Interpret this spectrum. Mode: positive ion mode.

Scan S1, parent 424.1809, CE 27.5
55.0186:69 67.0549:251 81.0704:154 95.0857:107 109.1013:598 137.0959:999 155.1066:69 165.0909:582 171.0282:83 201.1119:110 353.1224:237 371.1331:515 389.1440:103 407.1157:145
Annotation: Ion formula probably C17H30NO11+.
Assigned peaks: 389.1440 C17H25O10+ (loss of H2O + NH3); 371.1331 C17H23O9+ (loss of 2 H2O + NH3); 353.1224 C17H21O8+ (loss of H9NO3); 201.1119 C10H17O4+; 171.0282 C7H7O5+; 165.0909 C10H13O2+; 155.1066 C9H15O2+; 137.0959 C9H13O+; 109.1013 C8H13+; 95.0857 C7H11+; 81.0704 C6H9+; 67.0549 C5H7+; 55.0186 C3H3O+

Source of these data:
Study organism: Dioscorea bulbifera
MS platform: Q Exactive
Project: Reference metabolome of Dioscorea bulbifera, several tissues, redundant spectra removed
